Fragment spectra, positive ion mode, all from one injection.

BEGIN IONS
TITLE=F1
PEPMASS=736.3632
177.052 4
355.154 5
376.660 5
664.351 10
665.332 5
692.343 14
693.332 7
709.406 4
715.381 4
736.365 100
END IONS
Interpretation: C35H51N7NaO9+; most likely C35H51N7O9 as [M+Na]+. No structure assigned. Class: Carboxylic acids and derivatives. Another ion of the same compound would help confirm this. Retention 3.6 min.

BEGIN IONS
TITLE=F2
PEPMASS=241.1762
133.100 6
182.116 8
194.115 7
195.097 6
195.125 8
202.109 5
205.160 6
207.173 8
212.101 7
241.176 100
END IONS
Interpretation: The ion is C12H26NaO3+. Another ion of the same compound would help confirm this. Retention 3.7 min.

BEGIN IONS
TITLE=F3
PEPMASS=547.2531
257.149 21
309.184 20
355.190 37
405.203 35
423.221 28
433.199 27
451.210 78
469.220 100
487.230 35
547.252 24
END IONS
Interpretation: Ion formula probably C29H39O10+. Retention 3.7 min.
Annotated peaks: 309.184: C21H25O2+; 355.190: C22H27O4+; 405.203: C26H29O4+; 433.199: C27H29O5+; 451.210: C27H31O6+ (loss of C2H8O4); 469.220: C27H33O7+ (loss of C2H6O3); 487.230: C27H35O8+ (loss of C2H4O2); 547.252: precursor

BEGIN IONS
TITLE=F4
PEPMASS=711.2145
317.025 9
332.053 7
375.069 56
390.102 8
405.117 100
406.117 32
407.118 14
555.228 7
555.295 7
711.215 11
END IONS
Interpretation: Ion formula probably C32H39O18+. This scan alone may not settle the call. Retention 3.7 min.
Annotated peaks: 317.025: C15H9O8+; 375.069: C18H15O9+; 405.117: C20H21O9+; 711.215: precursor

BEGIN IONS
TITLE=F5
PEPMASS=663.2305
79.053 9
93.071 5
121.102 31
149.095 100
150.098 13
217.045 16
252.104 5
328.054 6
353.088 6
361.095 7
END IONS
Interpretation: Small ions: 93.071 C7H9+. Retention 3.7 min.

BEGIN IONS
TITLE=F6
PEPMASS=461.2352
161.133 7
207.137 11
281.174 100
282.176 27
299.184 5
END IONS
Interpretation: Tentative formulas, best first: C27H33N4OS+, score 0.09. Mass differences fit C6H12O6 to 281.174. Retention 3.8 min.

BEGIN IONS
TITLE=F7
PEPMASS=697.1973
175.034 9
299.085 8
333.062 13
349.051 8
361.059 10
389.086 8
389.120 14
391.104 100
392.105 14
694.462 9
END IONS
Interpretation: Ion formula probably C31H37O18+. Retention 3.8 min.
Annotated peaks: 333.062: C16H13O8+; 361.059: C10H17O14+; 389.086: C19H17O9+; 389.120: C20H21O8+
Chance of each structure for C31H36O18 [M+H]+: COc1cc(-c2oc3c(OC)c(O)c(OC)c(OC)c3c(=O)c2OC2OC(COC(=O)CC(C)(O)CC(=O)O)C(O)C(O)C2O)ccc1O (0.14); not listed (0.86)

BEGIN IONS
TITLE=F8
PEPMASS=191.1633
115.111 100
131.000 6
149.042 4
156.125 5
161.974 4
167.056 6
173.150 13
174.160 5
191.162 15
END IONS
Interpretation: C10H23O3+; most likely C10H22O3 as [M+H]+. No structure assigned. This scan alone may not settle the call. Retention 3.8 min.
Annotated peaks: 115.111: C7H15O+ (loss of C3H8O2); 191.162: precursor

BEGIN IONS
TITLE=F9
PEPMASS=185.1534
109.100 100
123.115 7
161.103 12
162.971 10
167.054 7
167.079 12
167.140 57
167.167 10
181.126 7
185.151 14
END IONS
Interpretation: The ion is C11H21O2+. This scan alone may not settle the call. Retention 3.9 min.

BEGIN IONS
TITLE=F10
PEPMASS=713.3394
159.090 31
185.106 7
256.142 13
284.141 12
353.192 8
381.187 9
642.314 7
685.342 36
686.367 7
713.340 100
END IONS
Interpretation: C37H45N8O7+; most likely C37H44N8O7 as [M+H]+. No structure assigned. Class: Carboxylic acids and derivatives. This scan alone may not settle the call. Retention 3.9 min.
Annotated peaks: 185.106: C12H13N2+; 284.141: C21H18N+; 685.342: C36H45N8O6+ (loss of CO); 713.340: precursor
Chance of each structure for C37H44N8O7 [M+H]+: CC1NC(=O)CNC(=O)CNC(=O)C(Cc2ccccc2)NC(=O)C(Cc2c[nH]c3ccccc23)NC(=O)C2CCCN2C(=O)C2CCCN2C1=O (in silico) (0.19); not listed (0.81)

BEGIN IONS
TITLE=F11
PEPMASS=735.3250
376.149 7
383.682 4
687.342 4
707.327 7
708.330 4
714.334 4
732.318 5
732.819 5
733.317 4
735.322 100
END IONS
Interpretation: C37H44N8NaO7+; most likely C37H44N8O7 as [M+Na]+. No structure assigned. This scan alone may not settle the call. Retention 3.9 min.
Annotated peaks: 707.327: C36H44N8NaO6+ (loss of CO)

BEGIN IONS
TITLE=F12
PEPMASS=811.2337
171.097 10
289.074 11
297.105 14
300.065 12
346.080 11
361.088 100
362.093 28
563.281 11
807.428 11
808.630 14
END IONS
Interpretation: Ion formula probably C36H43O21+. This scan alone may not settle the call. Retention 4.0 min.
Annotated peaks: 289.074: C8H17O11+

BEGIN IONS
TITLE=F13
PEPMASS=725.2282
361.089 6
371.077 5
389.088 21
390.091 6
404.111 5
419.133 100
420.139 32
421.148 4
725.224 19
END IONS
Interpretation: [M+H]+ of C33H40O18; a weak lead is Natsudaidain 3-(4-O-3-hydroxy-3-methylglutaroylglucoside), COc1ccc(-c2oc3c(OC)c(OC)c(OC)c(OC)c3c(=O)c2OC2OC(CO)C(OC(=O)CC(C)(O)CC(=O)O)C(O)C2O)cc1OC or something close to it. Class: Flavonoids. Retention 4.1 min.
Annotated peaks: 361.089: C18H17O8+; 371.077: C19H15O8+; 419.133: C21H23O9+; 421.148: C21H25O9+; 725.224: precursor
Chance of each structure for C33H40O18 [M+H]+: Natsudaidain 3-(4-O-3-hydroxy-3-methylglutaroylglucoside), COc1ccc(-c2oc3c(OC)c(OC)c(OC)c(OC)c3c(=O)c2OC2OC(CO)C(OC(=O)CC(C)(O)CC(=O)O)C(O)C2O)cc1OC (0.43); COc1ccc(-c2oc3c(OC)c(OC)c(OC)c(OC)c3c(=O)c2OC2OC(COC(=O)CC(C)(O)CC(=O)O)C(O)C(O)C2O)cc1OC (0.36); not listed (0.21)

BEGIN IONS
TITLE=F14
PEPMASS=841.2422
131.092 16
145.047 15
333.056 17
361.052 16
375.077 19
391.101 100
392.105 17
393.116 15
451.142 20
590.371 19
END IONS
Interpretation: Ion formula probably C37H45O22+. This scan alone may not settle the call. Retention 4.1 min.
Annotated peaks: 361.052: C17H13O9+; 391.101: C19H19O9+; 393.116: C19H21O9+; 451.142: C18H27O13+

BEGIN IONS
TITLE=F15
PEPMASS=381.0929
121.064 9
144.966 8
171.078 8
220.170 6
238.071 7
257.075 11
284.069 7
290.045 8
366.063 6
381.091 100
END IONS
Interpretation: Ion formula probably C19H18NaO7+. This scan alone may not settle the call. Retention 4.1 min.

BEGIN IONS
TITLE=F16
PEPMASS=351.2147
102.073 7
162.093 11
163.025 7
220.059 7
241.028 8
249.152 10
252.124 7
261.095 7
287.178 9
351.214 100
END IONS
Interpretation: Ion formula probably C20H31O5+. This scan alone may not settle the call. Retention 4.2 min.

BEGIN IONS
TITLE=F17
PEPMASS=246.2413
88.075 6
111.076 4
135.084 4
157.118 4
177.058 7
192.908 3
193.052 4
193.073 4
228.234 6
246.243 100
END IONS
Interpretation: Ion formula probably C14H32NO2+. Retention 4.2 min.

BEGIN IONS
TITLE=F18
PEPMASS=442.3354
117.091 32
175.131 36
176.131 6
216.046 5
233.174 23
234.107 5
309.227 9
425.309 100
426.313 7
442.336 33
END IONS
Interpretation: [M+NH4]+ of C21H44O8; a weak lead is PPG (7), CC(O)COC(C)COC(C)COC(C)COC(C)COC(C)COC(C)CO or something close to it. Class: Organooxygen compounds. Retention 4.3 min.
Annotated peaks: 117.091: C6H13O2+; 175.131: C9H19O3+; 233.174: C12H25O4+; 309.227: C15H33O6+; 425.309: C21H45O8+ (loss of NH3); 442.336: precursor
Chance of each structure for C21H44O8 [M+NH4]+: PPG (7), CC(O)COC(C)COC(C)COC(C)COC(C)COC(C)COC(C)CO (0.22); OCCCOCCCOCCCOCCCOCCCOCCCOCCCO (0.10); CC(O)COCC(C)OCC(C)OCC(C)OCC(C)OCC(C)OCC(C)O (0.05); not listed (0.63)

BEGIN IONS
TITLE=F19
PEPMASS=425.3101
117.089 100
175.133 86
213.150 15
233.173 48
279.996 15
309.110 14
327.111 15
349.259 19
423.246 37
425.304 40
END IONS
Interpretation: [M+H]+ of C21H44O8, probably PPG (7), CC(O)COC(C)COC(C)COC(C)COC(C)COC(C)COC(C)CO. Class: Organooxygen compounds. Retention 4.3 min.
Annotated peaks: 117.089: C6H13O2+; 175.133: C9H19O3+; 233.173: C12H25O4+; 349.259: C18H37O6+ (loss of C3H8O2)
Chance of each structure for C21H44O8 [M+H]+: PPG (7), CC(O)COC(C)COC(C)COC(C)COC(C)COC(C)COC(C)CO (0.83); not listed (0.17)

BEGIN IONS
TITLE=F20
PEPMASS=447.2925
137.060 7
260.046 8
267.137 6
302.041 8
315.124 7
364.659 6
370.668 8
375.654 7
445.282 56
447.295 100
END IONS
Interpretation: Ion formula probably C21H44NaO8+. Another ion of the same compound would help confirm this. Retention 4.3 min.

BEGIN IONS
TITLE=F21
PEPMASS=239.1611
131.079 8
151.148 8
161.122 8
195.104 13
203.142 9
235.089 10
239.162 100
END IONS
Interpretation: The ion is C12H24NaO3+. Another ion of the same compound would help confirm this. Retention 4.3 min.

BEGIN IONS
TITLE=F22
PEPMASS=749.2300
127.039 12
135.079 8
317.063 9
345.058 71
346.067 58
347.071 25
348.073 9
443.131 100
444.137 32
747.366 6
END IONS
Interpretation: Ion formula probably C35H41O18+. Retention 4.4 min.
Annotated peaks: 127.039: C6H7O3+; 135.079: C9H11O+; 317.063: C16H13O7+; 345.058: C17H13O8+; 443.131: C23H23O9+

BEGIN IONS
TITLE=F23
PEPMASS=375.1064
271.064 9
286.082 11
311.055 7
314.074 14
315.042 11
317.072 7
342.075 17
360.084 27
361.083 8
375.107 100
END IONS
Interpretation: C19H19O8+; most likely C19H18O8 as [M+H]+. No structure assigned. Retention 4.4 min.

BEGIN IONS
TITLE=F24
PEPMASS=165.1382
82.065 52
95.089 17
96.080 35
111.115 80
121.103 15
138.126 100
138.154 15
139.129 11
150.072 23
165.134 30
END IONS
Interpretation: C10H17N2+; most likely C10H16N2 as [M+H]+. No structure assigned. This scan alone may not settle the call. Retention 4.4 min.
Annotated peaks: 82.065: C5H8N+ (loss of C5H9N); 96.080: C6H10N+ (loss of C4H7N); 138.126: C9H16N+ (loss of HCN)
Chance of each structure for C10H16N2 [M+H]+: 2,5-diisocyano-2,4-dimethylhexane, [C-]#[N+]C(C)C(C)CC(C)(C)[N+]#[C-] (0.06); 2,5-diisocyano-2,5-dimethylhexane, [C-]#[N+]C(C)(C)CCC(C)(C)[N+]#[C-] (0.04); not listed (0.90)

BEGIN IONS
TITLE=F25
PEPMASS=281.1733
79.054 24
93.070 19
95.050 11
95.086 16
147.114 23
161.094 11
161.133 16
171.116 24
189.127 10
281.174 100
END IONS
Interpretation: Ion formula probably C16H25O4+. Retention 4.5 min.
Annotated peaks: 79.054: C6H7+; 93.070: C7H9+; 95.050: C6H7O+; 95.086: C7H11+; 161.094: C11H13O+; 161.133: C12H17+; 171.116: C13H15+; 189.127: C13H17O+ (loss of C3H8O3); 281.174: precursor
Chance of each structure for C16H24O4 [M+H]+: dimethyl 3-but-2-enyl-2-penta-1,3-dienylpentanedioate, CC=CC=CC(C(=O)OC)C(CC=CC)CC(=O)OC (0.05); COC(=O)C1CC=C(CCC=C(C)C)CC1C(=O)OC (0.05); C=C(CCCC(=O)OC)CC1=CCCC(C(=O)OC)C1 (0.04); not listed (0.86)

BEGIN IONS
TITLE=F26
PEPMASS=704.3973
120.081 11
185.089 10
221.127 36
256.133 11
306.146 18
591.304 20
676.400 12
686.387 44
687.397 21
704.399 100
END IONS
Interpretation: C34H54N7O9+; most likely C34H53N7O9 as [M+H]+. No structure assigned. Class: Carboxylic acids and derivatives. Retention 4.5 min.
Annotated peaks: 120.081: C8H10N+; 221.127: C12H17N2O2+; 256.133: C16H18NO2+; 591.304: C29H43N4O9+; 676.400: C33H54N7O8+ (loss of CO); 686.387: C34H52N7O8+ (loss of H2O); 704.399: precursor

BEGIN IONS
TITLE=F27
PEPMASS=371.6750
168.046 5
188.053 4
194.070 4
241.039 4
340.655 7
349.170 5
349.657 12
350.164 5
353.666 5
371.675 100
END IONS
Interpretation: Mass differences fit H2O to 353.666. Retention 4.5 min.

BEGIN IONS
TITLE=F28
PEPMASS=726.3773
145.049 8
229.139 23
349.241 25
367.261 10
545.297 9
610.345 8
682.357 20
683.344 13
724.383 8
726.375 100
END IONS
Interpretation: C34H53N7NaO9+; most likely C34H53N7O9 as [M+Na]+. No structure assigned. This scan alone may not settle the call. Retention 4.5 min.
Annotated peaks: 349.241: C15H33N4O5+; 726.375: precursor

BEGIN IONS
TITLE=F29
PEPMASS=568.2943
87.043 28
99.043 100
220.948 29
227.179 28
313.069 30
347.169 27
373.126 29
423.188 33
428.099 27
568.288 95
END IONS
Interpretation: Small ions: 87.043 C4H7O2+. Retention 4.5 min.

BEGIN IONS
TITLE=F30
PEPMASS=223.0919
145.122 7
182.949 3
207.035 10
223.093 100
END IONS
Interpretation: The ion is C10H16NaO4+. Another ion of the same compound would help confirm this. Retention 4.5 min.

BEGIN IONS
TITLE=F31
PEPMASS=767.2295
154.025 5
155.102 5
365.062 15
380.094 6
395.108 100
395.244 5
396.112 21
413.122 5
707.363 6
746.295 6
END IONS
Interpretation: Ion formula probably C40H40NaO14+. This scan alone may not settle the call. Retention 4.5 min.
Annotated peaks: 155.102: C7H16NaO2+

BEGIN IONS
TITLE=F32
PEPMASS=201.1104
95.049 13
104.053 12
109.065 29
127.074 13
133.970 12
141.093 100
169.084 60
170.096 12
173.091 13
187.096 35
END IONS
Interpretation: The ion is C10H17O4+. This scan alone may not settle the call. Retention 4.6 min.

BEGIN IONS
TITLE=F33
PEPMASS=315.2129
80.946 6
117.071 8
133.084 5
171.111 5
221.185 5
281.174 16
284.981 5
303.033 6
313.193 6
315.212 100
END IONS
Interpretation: The ion is C15H32NaO5+. Another ion of the same compound would help confirm this. Retention 4.6 min.

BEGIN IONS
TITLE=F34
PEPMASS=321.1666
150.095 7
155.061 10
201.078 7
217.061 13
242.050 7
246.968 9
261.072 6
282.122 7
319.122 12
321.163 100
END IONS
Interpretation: Ion formula probably C16H26NaO5+. Another ion of the same compound would help confirm this. Retention 4.6 min.

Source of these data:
Sample origin: Citrus sinensis
Instrument: maXis 4G
Study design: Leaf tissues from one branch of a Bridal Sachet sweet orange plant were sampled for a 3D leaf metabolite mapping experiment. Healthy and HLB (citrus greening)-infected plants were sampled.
Extract: ethanol (100%)
Material: leaf
Dataset: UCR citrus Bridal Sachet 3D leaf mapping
